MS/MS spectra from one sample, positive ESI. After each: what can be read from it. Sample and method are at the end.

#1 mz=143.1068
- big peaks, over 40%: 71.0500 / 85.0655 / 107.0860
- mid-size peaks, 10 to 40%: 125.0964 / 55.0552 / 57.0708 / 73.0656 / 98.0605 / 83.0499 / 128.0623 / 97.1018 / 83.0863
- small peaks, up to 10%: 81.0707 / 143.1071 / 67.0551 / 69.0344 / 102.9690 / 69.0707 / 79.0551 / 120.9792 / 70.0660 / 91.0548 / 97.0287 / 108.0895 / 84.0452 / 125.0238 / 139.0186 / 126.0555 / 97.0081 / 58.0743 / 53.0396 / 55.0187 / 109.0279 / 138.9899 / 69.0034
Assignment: Precursor loses H2O to 125.0964, 2 H2O to 107.0860, CH2O2 to 97.1018, C2H4O2 to 83.0863. Assigned ions: 125.0964 C8H13O+, 107.0860 C8H11+, 85.0655 C5H9O+, 71.0500 C4H7O+. Ion C8H15O2+, likely [M+H]+ of C8H14O2; structure open. Energy setting: 27.5.

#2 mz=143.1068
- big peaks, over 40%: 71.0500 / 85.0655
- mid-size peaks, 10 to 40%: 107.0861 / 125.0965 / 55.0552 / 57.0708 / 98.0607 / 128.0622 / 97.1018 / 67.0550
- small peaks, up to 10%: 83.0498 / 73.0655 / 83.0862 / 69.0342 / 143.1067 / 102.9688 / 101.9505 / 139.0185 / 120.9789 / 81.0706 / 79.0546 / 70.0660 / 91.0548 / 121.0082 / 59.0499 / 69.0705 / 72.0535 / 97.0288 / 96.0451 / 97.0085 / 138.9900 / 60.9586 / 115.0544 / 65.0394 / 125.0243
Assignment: Precursor loses H2O to 125.0965, 2 H2O to 107.0861, CH2O2 to 97.1018. Fragments: 125.0965 C8H13O+, 107.0861 C8H11+, 85.0655 C5H9O+, 71.0500 C4H7O+. Ion C8H15O2+, likely [M+H]+ of C8H14O2; structure open. Energy setting: 27.5.

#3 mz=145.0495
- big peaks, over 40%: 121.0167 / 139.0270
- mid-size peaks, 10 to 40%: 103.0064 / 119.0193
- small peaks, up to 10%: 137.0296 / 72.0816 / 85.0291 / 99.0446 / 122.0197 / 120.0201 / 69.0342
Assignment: Fragments: 99.0446 C5H7O2+, 85.0291 C4H5O2+. Ion formula probably C6H9O4+. Some main peaks are unassigned, so the spectrum may be mixed. Energy setting: 27.5.

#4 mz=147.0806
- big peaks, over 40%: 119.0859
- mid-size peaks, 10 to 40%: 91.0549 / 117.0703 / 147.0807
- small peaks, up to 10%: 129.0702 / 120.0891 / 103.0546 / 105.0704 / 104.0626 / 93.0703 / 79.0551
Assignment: Precursor loses CO to 119.0859, CH2O to 117.0703. Main product ions: 119.0859 C9H11+, 117.0703 C9H9+, 91.0549 C7H7+. [M+H-H2O]+ of C10H12O2; best candidate, uncertain: 2,4,6-trimethylbenzoic acid, Cc1cc(C)c(C(=O)O)c(C)c1. Energy setting: 27.5.
Structure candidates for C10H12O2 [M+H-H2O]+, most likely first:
  0.52 2,4,6-trimethylbenzoic acid, Cc1cc(C)c(C(=O)O)c(C)c1
  0.48 not listed

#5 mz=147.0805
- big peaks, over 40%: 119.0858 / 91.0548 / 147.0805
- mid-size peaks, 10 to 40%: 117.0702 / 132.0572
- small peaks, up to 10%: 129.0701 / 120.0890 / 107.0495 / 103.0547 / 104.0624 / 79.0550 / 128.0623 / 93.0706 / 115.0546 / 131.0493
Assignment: Precursor loses CO to 119.0858, CH2O to 117.0702. Fragments: 119.0858 C9H11+, 91.0548 C7H7+. [M+H-H2O]+ of C10H12O2; best candidate, uncertain: 2,4,6-trimethylbenzoic acid, Cc1cc(C)c(C(=O)O)c(C)c1. Energy setting: 27.5.
Structure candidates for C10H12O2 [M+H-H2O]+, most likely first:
  0.51 2,4,6-trimethylbenzoic acid, Cc1cc(C)c(C(=O)O)c(C)c1
  0.49 not listed

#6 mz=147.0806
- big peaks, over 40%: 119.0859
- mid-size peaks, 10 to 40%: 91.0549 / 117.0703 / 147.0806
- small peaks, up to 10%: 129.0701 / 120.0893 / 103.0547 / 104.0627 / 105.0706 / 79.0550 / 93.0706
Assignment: Precursor loses CO to 119.0859, CH2O to 117.0703. Fragments: 129.0701 C10H9+, 119.0859 C9H11+, 117.0703 C9H9+, 91.0549 C7H7+. [M+H-H2O]+ of C10H12O2; best candidate, uncertain: 2,4,6-trimethylbenzoic acid, Cc1cc(C)c(C(=O)O)c(C)c1. Energy setting: 27.5.
Structure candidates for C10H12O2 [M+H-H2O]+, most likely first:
  0.52 2,4,6-trimethylbenzoic acid, Cc1cc(C)c(C(=O)O)c(C)c1
  0.48 not listed

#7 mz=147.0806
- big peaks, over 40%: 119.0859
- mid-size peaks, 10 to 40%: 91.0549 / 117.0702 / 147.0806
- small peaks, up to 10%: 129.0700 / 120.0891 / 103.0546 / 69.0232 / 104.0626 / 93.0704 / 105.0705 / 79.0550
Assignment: Precursor loses CO to 119.0859, CH2O to 117.0702. [M+H-H2O]+ of C10H12O2; best candidate, uncertain: 2,4,6-trimethylbenzoic acid, Cc1cc(C)c(C(=O)O)c(C)c1. Likely class: Benzene and substituted derivatives. Energy setting: 27.5.
Structure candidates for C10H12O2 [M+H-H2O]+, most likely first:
  0.52 2,4,6-trimethylbenzoic acid, Cc1cc(C)c(C(=O)O)c(C)c1
  0.48 not listed

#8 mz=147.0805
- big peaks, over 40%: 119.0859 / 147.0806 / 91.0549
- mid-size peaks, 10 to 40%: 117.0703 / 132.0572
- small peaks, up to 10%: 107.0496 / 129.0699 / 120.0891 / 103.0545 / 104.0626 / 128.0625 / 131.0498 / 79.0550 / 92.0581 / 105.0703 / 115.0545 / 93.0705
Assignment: Precursor loses CO to 119.0859, CH2O to 117.0703. Fragment formulas: 119.0859 C9H11+, 91.0549 C7H7+. [M+H-H2O]+ of C10H12O2; best candidate, uncertain: 2,4,6-trimethylbenzoic acid, Cc1cc(C)c(C(=O)O)c(C)c1. Likely class: Benzene and substituted derivatives. Energy setting: 27.5.
Structure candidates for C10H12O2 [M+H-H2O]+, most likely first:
  0.51 2,4,6-trimethylbenzoic acid, Cc1cc(C)c(C(=O)O)c(C)c1
  0.49 not listed

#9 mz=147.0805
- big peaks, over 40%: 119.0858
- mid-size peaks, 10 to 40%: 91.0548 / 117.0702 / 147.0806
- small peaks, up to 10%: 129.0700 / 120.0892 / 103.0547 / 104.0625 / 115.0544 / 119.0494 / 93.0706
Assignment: Precursor loses CO to 119.0858, CH2O to 117.0702. Peaks explained: 119.0858 C9H11+, 91.0548 C7H7+. [M+H-H2O]+ of C10H12O2; best candidate, uncertain: 2,4,6-trimethylbenzoic acid, Cc1cc(C)c(C(=O)O)c(C)c1. Likely class: Benzene and substituted derivatives. Energy setting: 27.5.
Structure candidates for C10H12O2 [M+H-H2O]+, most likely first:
  0.52 2,4,6-trimethylbenzoic acid, Cc1cc(C)c(C(=O)O)c(C)c1
  0.48 not listed

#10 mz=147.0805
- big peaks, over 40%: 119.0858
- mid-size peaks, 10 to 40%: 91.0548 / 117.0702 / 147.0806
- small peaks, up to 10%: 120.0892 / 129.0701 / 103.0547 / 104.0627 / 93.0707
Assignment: Precursor loses CO to 119.0858, CH2O to 117.0702. Peaks explained: 129.0701 C10H9+, 119.0858 C9H11+, 117.0702 C9H9+, 103.0547 C8H7+, 91.0548 C7H7+. [M+H-H2O]+ of C10H12O2; best candidate, uncertain: 2,4,6-trimethylbenzoic acid, Cc1cc(C)c(C(=O)O)c(C)c1. Energy setting: 27.5.
Structure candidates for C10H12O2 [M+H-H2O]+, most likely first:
  0.52 2,4,6-trimethylbenzoic acid, Cc1cc(C)c(C(=O)O)c(C)c1
  0.48 not listed

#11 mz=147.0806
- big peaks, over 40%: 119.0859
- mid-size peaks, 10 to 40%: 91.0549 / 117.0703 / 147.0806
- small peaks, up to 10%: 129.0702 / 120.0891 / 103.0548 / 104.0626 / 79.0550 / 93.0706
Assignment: Precursor loses CO to 119.0859, CH2O to 117.0703. Main product ions: 129.0702 C10H9+, 119.0859 C9H11+, 117.0703 C9H9+, 91.0549 C7H7+. [M+H-H2O]+ of C10H12O2; best candidate, uncertain: 2,4,6-trimethylbenzoic acid, Cc1cc(C)c(C(=O)O)c(C)c1. Likely class: Benzene and substituted derivatives. Energy setting: 27.5.
Structure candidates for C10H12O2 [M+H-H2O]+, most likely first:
  0.52 2,4,6-trimethylbenzoic acid, Cc1cc(C)c(C(=O)O)c(C)c1
  0.48 not listed

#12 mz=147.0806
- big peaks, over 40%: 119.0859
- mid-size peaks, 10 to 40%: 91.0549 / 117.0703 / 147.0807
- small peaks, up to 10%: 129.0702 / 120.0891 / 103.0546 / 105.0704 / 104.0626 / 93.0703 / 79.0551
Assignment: Precursor loses CO to 119.0859, CH2O to 117.0703. Peaks explained: 119.0859 C9H11+, 91.0549 C7H7+. [M+H-H2O]+ of C10H12O2; best candidate, uncertain: 2,4,6-trimethylbenzoic acid, Cc1cc(C)c(C(=O)O)c(C)c1. Energy setting: 27.5.
Structure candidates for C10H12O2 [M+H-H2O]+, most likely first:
  0.52 2,4,6-trimethylbenzoic acid, Cc1cc(C)c(C(=O)O)c(C)c1
  0.48 not listed

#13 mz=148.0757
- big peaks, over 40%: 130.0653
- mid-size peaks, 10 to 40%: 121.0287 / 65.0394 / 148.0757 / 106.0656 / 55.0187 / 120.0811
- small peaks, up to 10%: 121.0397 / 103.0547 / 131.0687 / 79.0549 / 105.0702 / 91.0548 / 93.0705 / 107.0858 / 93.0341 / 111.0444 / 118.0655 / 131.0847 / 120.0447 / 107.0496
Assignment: Precursor loses H2O to 130.0653, CO to 120.0811, C2H2O to 106.0656. Ion C9H10NO+, likely [M+H]+ of C9H9NO; structure open. Energy setting: 27.5.

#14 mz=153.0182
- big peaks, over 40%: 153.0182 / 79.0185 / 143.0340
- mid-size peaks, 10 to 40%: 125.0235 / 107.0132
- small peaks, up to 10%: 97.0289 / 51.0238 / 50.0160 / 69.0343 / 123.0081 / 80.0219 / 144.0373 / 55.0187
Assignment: Precursor loses CO to 125.0235, CH2O2 to 107.0132, C2H2O3 to 79.0185. Peaks explained: 125.0235 C6H5O3+, 79.0185 C5H3O+. Likely Gallic acid, O=C(O)c1cc(O)c(O)c(O)c1 (C7H6O5, [M+H-H2O]+). Energy setting: 27.5.
Structure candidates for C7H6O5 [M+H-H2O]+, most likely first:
  0.78 Gallic acid, O=C(O)c1cc(O)c(O)c(O)c1
  0.22 not listed

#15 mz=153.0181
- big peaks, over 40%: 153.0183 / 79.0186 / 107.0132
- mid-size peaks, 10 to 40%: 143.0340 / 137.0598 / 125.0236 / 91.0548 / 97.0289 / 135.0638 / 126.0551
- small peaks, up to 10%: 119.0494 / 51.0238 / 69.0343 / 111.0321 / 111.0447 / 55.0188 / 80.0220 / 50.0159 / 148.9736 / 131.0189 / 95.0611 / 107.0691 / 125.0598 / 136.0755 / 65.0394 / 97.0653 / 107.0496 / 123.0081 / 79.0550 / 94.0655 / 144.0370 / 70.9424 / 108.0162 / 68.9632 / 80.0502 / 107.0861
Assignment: Precursor loses CO to 125.0236, CH2O2 to 107.0132, C2H2O3 to 79.0186. Peaks explained: 125.0236 C6H5O3+, 97.0289 C5H5O2+, 79.0186 C5H3O+. Likely Gallic acid, O=C(O)c1cc(O)c(O)c(O)c1 (C7H6O5, [M+H-H2O]+). Energy setting: 27.5.
Structure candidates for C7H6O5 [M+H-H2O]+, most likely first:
  0.74 Gallic acid, O=C(O)c1cc(O)c(O)c(O)c1
  0.26 not listed

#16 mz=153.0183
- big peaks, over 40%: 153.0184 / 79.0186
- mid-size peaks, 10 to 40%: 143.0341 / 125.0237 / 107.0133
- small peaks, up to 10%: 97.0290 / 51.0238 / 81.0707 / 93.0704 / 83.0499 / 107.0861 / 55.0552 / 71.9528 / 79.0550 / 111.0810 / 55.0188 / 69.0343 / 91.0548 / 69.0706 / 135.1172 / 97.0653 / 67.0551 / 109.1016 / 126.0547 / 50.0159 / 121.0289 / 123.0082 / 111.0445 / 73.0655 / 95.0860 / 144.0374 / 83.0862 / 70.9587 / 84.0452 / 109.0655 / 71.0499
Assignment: Precursor loses CO to 125.0237, CH2O2 to 107.0133, C2H2O3 to 79.0186. Main product ions: 125.0237 C6H5O3+, 97.0290 C5H5O2+, 79.0186 C5H3O+, 69.0343 C4H5O+, 55.0188 C3H3O+, 51.0238 C4H3+. Likely Gallic acid, O=C(O)c1cc(O)c(O)c(O)c1 (C7H6O5, [M+H-H2O]+). Energy setting: 27.5.
Structure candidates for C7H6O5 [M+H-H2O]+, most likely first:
  0.77 Gallic acid, O=C(O)c1cc(O)c(O)c(O)c1
  0.23 not listed

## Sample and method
Study organism: Persicaria chinensis
Acquired on: Q Exactive
Project: Reference metabolome of Persicaria chinensis, several tissues, redundant spectra removed
